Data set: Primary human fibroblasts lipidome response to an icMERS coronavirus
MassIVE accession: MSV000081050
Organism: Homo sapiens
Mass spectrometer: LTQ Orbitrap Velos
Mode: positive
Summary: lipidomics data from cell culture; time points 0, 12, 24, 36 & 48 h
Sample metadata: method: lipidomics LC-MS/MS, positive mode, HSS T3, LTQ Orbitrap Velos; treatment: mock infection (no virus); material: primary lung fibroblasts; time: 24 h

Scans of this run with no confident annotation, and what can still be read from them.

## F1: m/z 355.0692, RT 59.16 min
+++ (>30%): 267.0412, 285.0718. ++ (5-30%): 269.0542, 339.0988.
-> Reads as siloxane background ion. A better scan would help confirm this. Estimated probability 0.93.

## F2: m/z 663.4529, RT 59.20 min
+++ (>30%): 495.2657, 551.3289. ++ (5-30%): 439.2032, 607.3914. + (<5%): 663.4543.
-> [M+H]+ of C42H63O4P, probably Tris(2,4-di-tert-butylphenyl)phosphate, CC(C)(C)c1ccc(OP(=O)(Oc2ccc(C(C)(C)C)cc2C(C)(C)C)Oc2ccc(C(C)(C)C)cc2C(C)(C)C)c(C(C)(C)C)c1. Likely class: Organic phosphoric acids and derivatives. Estimated probability 0.80.
Annotated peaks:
  663.4543 C42H64O4P+ (precursor)
  607.3914 C38H56O4P+
  551.3289 C34H48O4P+
  495.2657 C30H40O4P+
  439.2032 C26H32O4P+
Structure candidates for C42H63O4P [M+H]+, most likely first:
  Tris(2,4-di-tert-butylphenyl)phosphate, CC(C)(C)c1ccc(OP(=O)(Oc2ccc(C(C)(C)C)cc2C(C)(C)C)Oc2ccc(C(C)(C)C)cc2C(C)(C)C)c(C(C)(C)C)c1, p=80%
  tris(3,5-ditert-butylphenyl) phosphate, CC(C)(C)c1cc(OP(=O)(Oc2cc(C(C)(C)C)cc(C(C)(C)C)c2)Oc2cc(C(C)(C)C)cc(C(C)(C)C)c2)cc(C(C)(C)C)c1, p=4%
  something else, p=16%

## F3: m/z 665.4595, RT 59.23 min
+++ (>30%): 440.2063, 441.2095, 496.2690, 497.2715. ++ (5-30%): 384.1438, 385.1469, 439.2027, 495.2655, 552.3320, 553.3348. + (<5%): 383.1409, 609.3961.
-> Composition C42H64O4P+; not identified further. The selected precursor is its M+2 isotope peak.

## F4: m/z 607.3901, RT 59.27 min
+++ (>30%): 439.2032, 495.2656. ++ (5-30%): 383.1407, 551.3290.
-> C38H56O4P+; most likely C38H55O4P as [M+H]+. No structure assigned. Likely class: Organic phosphoric acids and derivatives. Estimated probability 0.88.
Annotated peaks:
  551.3290 C34H48O4P+
  495.2656 C30H40O4P+
  439.2032 C26H32O4P+
  383.1407 C22H24O4P+
Structure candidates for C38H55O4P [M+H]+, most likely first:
  CC(C)(C)c1ccc(OP(=O)(Oc2ccc(C(C)(C)C)cc2C(C)(C)C)Oc2ccc(C(C)(C)C)cc2C(C)(C)C)cc1 (in silico), p=16%
  (2-tert-butylphenyl) bis(2,4-ditert-butylphenyl) phosphate, CC(C)(C)c1ccc(OP(=O)(Oc2ccccc2C(C)(C)C)Oc2ccc(C(C)(C)C)cc2C(C)(C)C)c(C(C)(C)C)c1, p=4%
  something else, p=80%

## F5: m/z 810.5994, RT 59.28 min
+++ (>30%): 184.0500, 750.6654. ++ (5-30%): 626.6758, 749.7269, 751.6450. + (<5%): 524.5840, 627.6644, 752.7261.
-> Composition C46H85NO8P+; not identified further. Likely class: Glycerophospholipids. A better scan would help confirm this. Estimated probability 0.91.

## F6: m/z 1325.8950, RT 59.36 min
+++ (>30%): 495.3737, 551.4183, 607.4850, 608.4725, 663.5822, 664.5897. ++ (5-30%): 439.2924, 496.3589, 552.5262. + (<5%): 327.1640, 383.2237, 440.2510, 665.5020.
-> Composition C84H127O8P2+; not identified further. This ion alone may not settle the call. Some main peaks are unassigned, so the spectrum may be mixed.

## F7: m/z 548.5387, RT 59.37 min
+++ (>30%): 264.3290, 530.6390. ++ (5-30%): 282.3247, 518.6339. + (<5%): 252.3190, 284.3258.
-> Composition C36H70NO2+; not identified further. A better scan would help confirm this. Some main peaks are unassigned, so the spectrum may be mixed.

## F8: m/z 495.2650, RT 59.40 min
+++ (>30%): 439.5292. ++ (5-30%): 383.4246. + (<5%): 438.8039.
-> Composition C30H40O4P+; not identified further. A better scan would help confirm this. Some main peaks are unassigned, so the spectrum may be mixed.

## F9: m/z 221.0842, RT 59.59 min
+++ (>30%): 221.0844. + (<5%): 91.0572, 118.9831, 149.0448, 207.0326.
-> Reads as siloxane background ion. Estimated probability 0.95.

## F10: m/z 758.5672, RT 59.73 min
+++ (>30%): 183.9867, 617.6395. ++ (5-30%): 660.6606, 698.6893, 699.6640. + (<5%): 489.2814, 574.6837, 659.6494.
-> Best ion formula, uncertain: C42H81NO8P+.

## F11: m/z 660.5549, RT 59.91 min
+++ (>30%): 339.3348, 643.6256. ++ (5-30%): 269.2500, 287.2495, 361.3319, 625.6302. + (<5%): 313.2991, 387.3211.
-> Composition C41H74NO5+; not identified further. A better scan would help confirm this. Some main peaks are unassigned, so the spectrum may be mixed.

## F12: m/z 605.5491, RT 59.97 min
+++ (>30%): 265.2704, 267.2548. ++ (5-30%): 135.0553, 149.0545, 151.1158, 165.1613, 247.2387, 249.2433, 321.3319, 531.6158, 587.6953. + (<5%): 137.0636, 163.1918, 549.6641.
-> Best ion formula, uncertain: C39H73O4+.

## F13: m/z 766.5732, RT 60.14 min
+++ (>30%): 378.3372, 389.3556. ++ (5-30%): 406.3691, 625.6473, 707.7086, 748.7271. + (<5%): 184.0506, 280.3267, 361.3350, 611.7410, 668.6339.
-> Composition C44H81NO7P+; not identified further. Likely class: Glycerophospholipids. A better scan would help confirm this. Estimated probability 0.97.
Annotated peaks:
  406.3691 C26H48NO2+
  378.3372 C24H44NO2+

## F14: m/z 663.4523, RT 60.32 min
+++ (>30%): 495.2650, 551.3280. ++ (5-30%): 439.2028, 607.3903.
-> [M+H]+ of C42H63O4P, probably Tris(2,4-di-tert-butylphenyl)phosphate, CC(C)(C)c1ccc(OP(=O)(Oc2ccc(C(C)(C)C)cc2C(C)(C)C)Oc2ccc(C(C)(C)C)cc2C(C)(C)C)c(C(C)(C)C)c1. Likely class: Organic phosphoric acids and derivatives. Estimated probability 0.80.
Annotated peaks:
  607.3903 C38H56O4P+
  551.3280 C34H48O4P+
  495.2650 C30H40O4P+
  439.2028 C26H32O4P+
Structure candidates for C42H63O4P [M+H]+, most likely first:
  Tris(2,4-di-tert-butylphenyl)phosphate, CC(C)(C)c1ccc(OP(=O)(Oc2ccc(C(C)(C)C)cc2C(C)(C)C)Oc2ccc(C(C)(C)C)cc2C(C)(C)C)c(C(C)(C)C)c1, p=80%
  tris(3,5-ditert-butylphenyl) phosphate, CC(C)(C)c1cc(OP(=O)(Oc2cc(C(C)(C)C)cc(C(C)(C)C)c2)Oc2cc(C(C)(C)C)cc(C(C)(C)C)c2)cc(C(C)(C)C)c1, p=4%
  something else, p=16%

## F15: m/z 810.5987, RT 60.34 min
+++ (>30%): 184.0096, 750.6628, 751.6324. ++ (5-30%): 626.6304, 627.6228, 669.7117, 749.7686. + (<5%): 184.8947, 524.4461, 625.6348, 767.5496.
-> Best ion formula, uncertain: C46H85NO8P+.

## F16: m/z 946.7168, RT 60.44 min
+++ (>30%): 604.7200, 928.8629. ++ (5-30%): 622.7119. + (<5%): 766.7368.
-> Composition C52H100NO13+; not identified further. A better scan would help confirm this. Some main peaks are unassigned, so the spectrum may be mixed.

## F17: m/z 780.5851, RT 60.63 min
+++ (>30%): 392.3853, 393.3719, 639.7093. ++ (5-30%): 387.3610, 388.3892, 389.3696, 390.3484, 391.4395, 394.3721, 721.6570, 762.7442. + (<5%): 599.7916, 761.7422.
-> Best ion formula, uncertain: C45H83NO7P+. A better scan would help confirm this. Some main peaks are unassigned, so the spectrum may be mixed.

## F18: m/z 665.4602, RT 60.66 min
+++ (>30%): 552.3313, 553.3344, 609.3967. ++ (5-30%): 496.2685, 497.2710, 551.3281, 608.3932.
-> Best ion formula, uncertain: C42H64O4P+. The selected precursor is its M+2 isotope peak.

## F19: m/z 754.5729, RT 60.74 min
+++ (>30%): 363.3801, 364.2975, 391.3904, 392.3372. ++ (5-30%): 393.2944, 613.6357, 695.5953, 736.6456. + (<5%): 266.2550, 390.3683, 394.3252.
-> Composition C43H81NO7P+; not identified further. A better scan would help confirm this.

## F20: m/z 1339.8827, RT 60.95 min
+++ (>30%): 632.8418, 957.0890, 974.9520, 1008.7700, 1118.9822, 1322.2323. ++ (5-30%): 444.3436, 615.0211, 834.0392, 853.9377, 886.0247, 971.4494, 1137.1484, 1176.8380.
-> Best ion formula, uncertain: C68H127N2O23+. This ion alone may not settle the call. Some main peaks are unassigned, so the spectrum may be mixed.

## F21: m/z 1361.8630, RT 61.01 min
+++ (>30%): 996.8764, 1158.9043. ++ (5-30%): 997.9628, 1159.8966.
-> [M+Na]+ of C68H126N2O23; a weak lead is CCCCCCCCCCCCCC=CC(O)C(COC1OC(CO)C(OC2OC(CO)C(OC3OC(CO)C(O)C(O)C3NC(C)=O)C(OC3OC(CO)C(O)C(O)C3O)C2O)C(O)C1O)NC(=O)CCCCCCCCCCCCCCCCCCCCCCC or something close to it. A better scan would help confirm this. Estimated probability 0.51.

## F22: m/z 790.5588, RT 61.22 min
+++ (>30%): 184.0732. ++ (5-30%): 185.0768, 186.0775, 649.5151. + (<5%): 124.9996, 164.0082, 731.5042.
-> A weak lead: PS 36:1, C42H80NO10P, [M+H]+. The call may need more than this one scan. Estimated probability 0.59.
Annotated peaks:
  649.5151 C36H74O7P+
  184.0732 C5H15NO4P+

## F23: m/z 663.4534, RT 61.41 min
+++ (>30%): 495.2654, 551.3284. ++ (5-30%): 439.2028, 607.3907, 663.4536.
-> [M+H]+ of C42H63O4P, probably Tris(2,4-di-tert-butylphenyl)phosphate, CC(C)(C)c1ccc(OP(=O)(Oc2ccc(C(C)(C)C)cc2C(C)(C)C)Oc2ccc(C(C)(C)C)cc2C(C)(C)C)c(C(C)(C)C)c1. Likely class: Organic phosphoric acids and derivatives. Estimated probability 0.80.
Annotated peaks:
  663.4536 C42H64O4P+ (precursor)
  607.3907 C38H56O4P+
  551.3284 C34H48O4P+
  495.2654 C30H40O4P+
  439.2028 C26H32O4P+
Structure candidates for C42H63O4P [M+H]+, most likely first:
  Tris(2,4-di-tert-butylphenyl)phosphate, CC(C)(C)c1ccc(OP(=O)(Oc2ccc(C(C)(C)C)cc2C(C)(C)C)Oc2ccc(C(C)(C)C)cc2C(C)(C)C)c(C(C)(C)C)c1, p=80%
  tris(3,5-ditert-butylphenyl) phosphate, CC(C)(C)c1cc(OP(=O)(Oc2cc(C(C)(C)C)cc(C(C)(C)C)c2)Oc2cc(C(C)(C)C)cc(C(C)(C)C)c2)cc(C(C)(C)C)c1, p=4%
  something else, p=16%

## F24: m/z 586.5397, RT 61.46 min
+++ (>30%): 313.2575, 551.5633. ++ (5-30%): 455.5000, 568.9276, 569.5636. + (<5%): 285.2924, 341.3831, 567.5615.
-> Best ion formula, uncertain: C35H72NO5+. A better scan would help confirm this. Some main peaks are unassigned, so the spectrum may be mixed.

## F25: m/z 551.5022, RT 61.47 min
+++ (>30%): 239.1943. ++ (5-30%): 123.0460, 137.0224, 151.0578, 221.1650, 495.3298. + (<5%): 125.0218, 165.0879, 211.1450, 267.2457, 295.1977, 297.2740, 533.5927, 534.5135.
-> Composition C35H67O4+; not identified further. A better scan would help confirm this.

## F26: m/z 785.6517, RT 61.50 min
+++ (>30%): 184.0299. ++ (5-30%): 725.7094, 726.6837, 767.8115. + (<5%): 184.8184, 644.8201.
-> Best ion formula, uncertain: C45H90N2O6P+. Estimated probability 0.74.

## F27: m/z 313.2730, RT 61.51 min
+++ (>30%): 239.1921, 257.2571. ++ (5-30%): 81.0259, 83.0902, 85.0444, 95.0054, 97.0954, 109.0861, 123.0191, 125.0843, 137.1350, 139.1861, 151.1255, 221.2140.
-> Composition C19H37O3+; not identified further. A better scan would help confirm this. Some main peaks are unassigned, so the spectrum may be mixed.

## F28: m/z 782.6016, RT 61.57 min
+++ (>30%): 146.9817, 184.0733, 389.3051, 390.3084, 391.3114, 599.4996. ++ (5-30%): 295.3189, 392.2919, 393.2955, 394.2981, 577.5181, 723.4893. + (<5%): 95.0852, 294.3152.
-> Best ion formula, uncertain: C45H85NO7P+. A better scan would help confirm this. Estimated probability 0.69.
Annotated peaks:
  577.5181 C37H69O4+
  392.2919 C20H43NO4P+
  389.3051 C25H41O3+
  294.3152 C20H40N+
  184.0733 C5H15NO4P+
  95.0852 C7H11+

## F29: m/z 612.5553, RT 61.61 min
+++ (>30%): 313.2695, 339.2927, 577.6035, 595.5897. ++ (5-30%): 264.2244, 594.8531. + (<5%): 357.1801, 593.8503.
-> Composition C37H74NO5+; not identified further. A better scan would help confirm this. Some main peaks are unassigned, so the spectrum may be mixed.
